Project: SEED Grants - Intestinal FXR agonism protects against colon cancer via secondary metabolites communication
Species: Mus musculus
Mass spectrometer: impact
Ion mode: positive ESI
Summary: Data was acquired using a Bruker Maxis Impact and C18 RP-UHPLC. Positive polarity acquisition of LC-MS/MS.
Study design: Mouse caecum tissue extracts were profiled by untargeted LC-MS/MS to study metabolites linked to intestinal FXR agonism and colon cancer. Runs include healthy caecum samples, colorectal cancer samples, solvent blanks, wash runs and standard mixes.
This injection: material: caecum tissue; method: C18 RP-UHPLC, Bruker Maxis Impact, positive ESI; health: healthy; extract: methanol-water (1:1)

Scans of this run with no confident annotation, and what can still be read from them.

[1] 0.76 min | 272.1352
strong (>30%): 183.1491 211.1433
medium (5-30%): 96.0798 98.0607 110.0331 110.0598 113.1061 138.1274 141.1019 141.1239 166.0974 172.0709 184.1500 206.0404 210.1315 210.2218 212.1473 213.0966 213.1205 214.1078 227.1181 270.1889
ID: Low-mass fragments fit 138.1274 C9H16N+, 113.1061 C6H13N2+, 110.0331 C4H4N3O+, 98.0607 C5H8NO+. Formula: undetermined. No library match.

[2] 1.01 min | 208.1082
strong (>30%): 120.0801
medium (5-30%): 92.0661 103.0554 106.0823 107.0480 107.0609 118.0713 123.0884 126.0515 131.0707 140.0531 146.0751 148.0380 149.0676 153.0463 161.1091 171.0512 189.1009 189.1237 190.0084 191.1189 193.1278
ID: Low-mass fragments fit 120.0801 C8H10N+. Formula candidates: C8H19NO3P+ (38% of fragment height). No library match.

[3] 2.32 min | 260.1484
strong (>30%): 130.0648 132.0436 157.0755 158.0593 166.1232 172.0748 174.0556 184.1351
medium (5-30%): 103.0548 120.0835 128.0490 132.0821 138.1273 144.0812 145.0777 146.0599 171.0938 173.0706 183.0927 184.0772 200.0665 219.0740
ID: Low-mass fragments fit 166.1232 C10H16NO+, 144.0812 C10H10N+, 138.1273 C9H16N+, 130.0648 C9H8N+, 128.0490 C9H6N+, 103.0548 C8H7+. Formula: undetermined. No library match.

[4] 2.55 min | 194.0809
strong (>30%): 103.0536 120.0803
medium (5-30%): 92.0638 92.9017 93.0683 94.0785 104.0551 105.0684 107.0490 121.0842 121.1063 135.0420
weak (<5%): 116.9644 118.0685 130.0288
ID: Tentatively N-Formyl-phenylalanine, O=CNC(Cc1ccccc1)C(=O)O (C10H11NO3, [M+H]+). Confidence 0.66.
Possible structures for C10H11NO3 [M+H]+ (probability): N-Formyl-phenylalanine, O=CNC(Cc1ccccc1)C(=O)O: 66% | (2-formamido-1-phenylethyl) formate, O=CNCC(OC=O)c1ccccc1: 3% | other: 31%
Annotated peaks: 93.0683 = C7H9+ loss of C3H3NO3 | 103.0536 = C8H7+ loss of C2H5NO3 | 105.0684 = C8H9+ loss of C2H3NO3 | 107.0490 = C7H7O+ loss of C3H5NO2 | 120.0803 = C8H10N+ loss of C2H2O3 | 135.0420 = C8H7O2+ loss of C2H5NO

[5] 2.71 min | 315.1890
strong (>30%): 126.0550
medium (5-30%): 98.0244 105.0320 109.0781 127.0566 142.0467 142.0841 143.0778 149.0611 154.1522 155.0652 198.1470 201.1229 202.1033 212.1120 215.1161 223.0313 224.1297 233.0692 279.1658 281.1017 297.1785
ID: Formula candidates: C15H27N2O5+ (50% of fragment height). The first would be C15H26N2O5 as [M+H]+. Under C15H27N2O5+: fragments: 297.1785 C15H25N2O4+, 215.1161 C13H15N2O+, 201.1229 C9H17N2O3+, 198.1470 C11H20NO2+, 155.0652 C3H11N2O5+, 142.0841 C7H12NO2+, 126.0550 C6H8NO2+, 105.0320 C7H5O+, 98.0244 C4H4NO2+. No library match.

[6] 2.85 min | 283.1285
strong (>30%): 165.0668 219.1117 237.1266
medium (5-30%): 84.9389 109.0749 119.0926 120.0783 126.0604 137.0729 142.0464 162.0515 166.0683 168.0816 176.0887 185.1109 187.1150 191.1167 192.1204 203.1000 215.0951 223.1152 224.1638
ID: Best ion formula, uncertain: C13H19N2O5+. This ion alone may not settle the call.

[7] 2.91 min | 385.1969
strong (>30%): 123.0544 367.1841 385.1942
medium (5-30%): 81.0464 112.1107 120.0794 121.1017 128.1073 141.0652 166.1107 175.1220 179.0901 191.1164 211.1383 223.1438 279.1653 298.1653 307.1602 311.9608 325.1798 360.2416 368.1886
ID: Precursor loses H2O to 367.1841. Low-mass fragments fit 128.1073 C7H14NO+, 121.1017 C9H13+, 112.1107 C7H14N+. Formula: undetermined. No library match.

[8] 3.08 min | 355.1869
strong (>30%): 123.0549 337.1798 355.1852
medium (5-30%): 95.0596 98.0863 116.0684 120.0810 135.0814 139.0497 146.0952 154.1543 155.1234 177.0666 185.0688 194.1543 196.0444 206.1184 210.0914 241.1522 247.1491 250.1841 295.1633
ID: Precursor loses C2H4O2 to 295.1633. Low-mass fragments fit 120.0810 C8H10N+. Formula: undetermined. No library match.

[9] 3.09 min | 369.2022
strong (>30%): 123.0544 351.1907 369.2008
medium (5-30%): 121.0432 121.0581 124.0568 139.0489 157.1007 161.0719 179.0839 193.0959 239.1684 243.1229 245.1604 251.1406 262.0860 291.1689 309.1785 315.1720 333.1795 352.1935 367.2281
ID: Precursor loses H2O to 351.1907, 2 H2O to 333.1795. Low-mass fragments fit 157.1007 C12H13+. Formula: undetermined. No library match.

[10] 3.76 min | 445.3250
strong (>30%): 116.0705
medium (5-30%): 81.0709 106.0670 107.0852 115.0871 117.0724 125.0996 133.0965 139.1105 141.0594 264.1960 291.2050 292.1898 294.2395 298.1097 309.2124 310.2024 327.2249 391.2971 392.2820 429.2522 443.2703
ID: Low-mass fragments fit 116.0705 C5H10NO2+, 115.0871 C5H11N2O+, 107.0852 C8H11+. Formula: undetermined. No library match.

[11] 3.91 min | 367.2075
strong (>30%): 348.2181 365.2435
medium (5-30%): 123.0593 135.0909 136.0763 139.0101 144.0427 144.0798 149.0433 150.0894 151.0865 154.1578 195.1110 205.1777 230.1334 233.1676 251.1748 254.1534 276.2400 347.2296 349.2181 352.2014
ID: Low-mass fragments fit 154.1578 C10H20N+. Formula: undetermined. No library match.

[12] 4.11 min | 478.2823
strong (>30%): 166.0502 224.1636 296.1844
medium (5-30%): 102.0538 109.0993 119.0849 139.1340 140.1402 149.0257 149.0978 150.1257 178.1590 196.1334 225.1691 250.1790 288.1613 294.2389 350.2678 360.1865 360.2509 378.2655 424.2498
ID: Precursor loses 3 H2O to 424.2498. Low-mass fragments fit 119.0849 C9H11+, 102.0538 C4H8NO2+. Formula candidates: C23H44NO7S+ (92% of fragment height). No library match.

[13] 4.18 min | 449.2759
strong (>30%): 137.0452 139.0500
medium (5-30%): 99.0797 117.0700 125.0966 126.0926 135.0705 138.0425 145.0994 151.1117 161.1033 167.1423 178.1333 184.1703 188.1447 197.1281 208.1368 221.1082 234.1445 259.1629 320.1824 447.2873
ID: Low-mass fragments fit 125.0966 C8H13O+, 117.0700 C9H9+. Formula: undetermined. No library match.

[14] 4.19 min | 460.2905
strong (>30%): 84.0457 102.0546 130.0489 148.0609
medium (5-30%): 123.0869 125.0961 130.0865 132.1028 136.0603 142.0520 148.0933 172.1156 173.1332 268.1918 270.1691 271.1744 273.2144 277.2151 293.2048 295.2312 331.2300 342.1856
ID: Low-mass fragments fit 130.0865 C6H12NO2+, 102.0546 C4H8NO2+. Formula: undetermined. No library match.

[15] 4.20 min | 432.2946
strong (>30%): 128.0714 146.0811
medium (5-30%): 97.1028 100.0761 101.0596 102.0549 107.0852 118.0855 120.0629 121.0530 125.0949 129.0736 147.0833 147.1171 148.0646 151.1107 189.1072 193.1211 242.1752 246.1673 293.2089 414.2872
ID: Best ion formula, uncertain: C22H42NO7+. Confidence 0.63.
Annotated peaks: 100.0761 = C5H10NO+ | 101.0596 = C5H9O2+ | 102.0549 = C4H8NO2+ | 107.0852 = C8H11+ | 118.0855 = C5H12NO2+ | 125.0949 = C8H13O+ | 128.0714 = C6H10NO2+ | 146.0811 = C6H12NO3+ | 147.1171 = C11H15+ | 151.1107 = C10H15O+ | 193.1211 = C12H17O2+ | 242.1752 = C13H24NO3+ loss of C9H18O4 | 246.1673 = C12H24NO4+ loss of C10H18O3

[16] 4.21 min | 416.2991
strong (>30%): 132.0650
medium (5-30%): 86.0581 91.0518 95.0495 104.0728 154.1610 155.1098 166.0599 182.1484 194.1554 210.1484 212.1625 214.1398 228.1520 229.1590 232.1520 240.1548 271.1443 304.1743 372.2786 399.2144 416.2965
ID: Low-mass fragments fit 132.0650 C5H10NO3+, 95.0495 C6H7O+. Formula: undetermined. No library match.

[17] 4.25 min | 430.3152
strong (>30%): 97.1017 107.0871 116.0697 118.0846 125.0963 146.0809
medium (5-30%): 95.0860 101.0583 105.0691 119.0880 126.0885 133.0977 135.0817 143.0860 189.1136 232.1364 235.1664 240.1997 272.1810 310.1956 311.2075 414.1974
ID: Best ion formula, uncertain: C23H44NO6+. Confidence 0.52.
Annotated peaks: 95.0860 = C7H11+ | 97.1017 = C7H13+ | 101.0583 = C5H9O2+ | 105.0691 = C8H9+ | 116.0697 = C5H10NO2+ | 118.0846 = C5H12NO2+ | 125.0963 = C8H13O+ | 143.0860 = C11H11+ | 146.0809 = C6H12NO3+ | 235.1664 = C15H23O2+ loss of C8H21NO4

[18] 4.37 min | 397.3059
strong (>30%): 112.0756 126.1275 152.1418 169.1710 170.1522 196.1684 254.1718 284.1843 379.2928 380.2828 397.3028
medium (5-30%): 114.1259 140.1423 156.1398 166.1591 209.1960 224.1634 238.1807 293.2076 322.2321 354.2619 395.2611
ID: Best ion formula, uncertain: C22H41N2O4+. Confidence 0.58.
Annotated peaks: 112.0756 = C6H10NO+ | 114.1259 = C7H16N+ | 126.1275 = C8H16N+ | 140.1423 = C9H18N+ | 152.1418 = C10H18N+ | 166.1591 = C11H20N+ | 170.1522 = C10H20NO+ | 196.1684 = C12H22NO+ | 224.1634 = C13H22NO2+ loss of C9H19NO2 | 238.1807 = C14H24NO2+ loss of C8H17NO2 | 254.1718 = C14H24NO3+ loss of C8H17NO | 284.1843 = C15H26NO4+ loss of C7H15N | 293.2076 = C18H29O3+ loss of C4H12N2O | 354.2619 = C20H36NO4+ loss of C2H5N | 379.2928 = C22H39N2O3+ loss of H2O | 397.3028 = C22H41N2O4+ precursor

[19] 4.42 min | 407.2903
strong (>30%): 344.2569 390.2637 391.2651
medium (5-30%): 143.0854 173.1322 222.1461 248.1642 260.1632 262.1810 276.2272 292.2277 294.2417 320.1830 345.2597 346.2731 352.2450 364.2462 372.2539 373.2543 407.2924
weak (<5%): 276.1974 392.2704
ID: Best ion formula, uncertain: C23H39N2O4+. Confidence 0.54.
Annotated peaks: 143.0854 = C11H11+ | 173.1322 = C13H17+ | 222.1461 = C13H20NO2+ loss of C10H19NO2 | 248.1642 = C15H22NO2+ loss of C8H17NO2 | 260.1632 = C16H22NO2+ loss of C7H17NO2 | 262.1810 = C16H24NO2+ loss of C7H15NO2 | 292.2277 = C18H30NO2+ loss of C5H9NO2 | 294.2417 = C18H32NO2+ loss of C5H7NO2 | 320.1830 = C18H26NO4+ loss of C5H13N | 344.2569 = C22H34NO2+ loss of CH5NO2 | 346.2731 = C22H36NO2+ loss of CH3NO2 | 352.2450 = C20H34NO4+ loss of C3H5N | 364.2462 = C21H34NO4+ loss of C2H5N | 372.2539 = C23H34NO3+ loss of H2O + NH3 | 390.2637 = C23H36NO4+ loss of NH3 | 407.2924 = C23H39N2O4+ precursor

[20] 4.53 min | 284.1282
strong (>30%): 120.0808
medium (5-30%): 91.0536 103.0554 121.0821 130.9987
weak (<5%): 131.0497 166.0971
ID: Tentatively O=C(Cc1ccccc1)NC(Cc1ccccc1)C(=O)O (C17H17NO3, [M+H]+). Confidence 0.55.
Possible structures for C17H17NO3 [M+H]+ (probability): O=C(Cc1ccccc1)NC(Cc1ccccc1)C(=O)O: 55% | other: 45%
Annotated peaks: 91.0536 = C7H7+ loss of C10H11NO3 | 120.0808 = C8H10N+ loss of C9H8O3 | 131.0497 = C9H7O+ loss of C8H11NO2

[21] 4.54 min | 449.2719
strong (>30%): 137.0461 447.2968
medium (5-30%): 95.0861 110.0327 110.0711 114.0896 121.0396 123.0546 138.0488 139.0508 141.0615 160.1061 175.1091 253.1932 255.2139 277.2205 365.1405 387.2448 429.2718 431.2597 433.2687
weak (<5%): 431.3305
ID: Low-mass fragments fit 160.1061 C6H14N3O2+, 95.0861 C7H11+. Formula: undetermined. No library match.

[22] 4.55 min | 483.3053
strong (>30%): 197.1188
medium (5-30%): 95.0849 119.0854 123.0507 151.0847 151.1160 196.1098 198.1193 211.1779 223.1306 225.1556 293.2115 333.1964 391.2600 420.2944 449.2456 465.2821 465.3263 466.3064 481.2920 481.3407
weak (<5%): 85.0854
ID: Low-mass fragments fit 119.0854 C9H11+, 95.0849 C7H11+. Formula: undetermined. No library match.
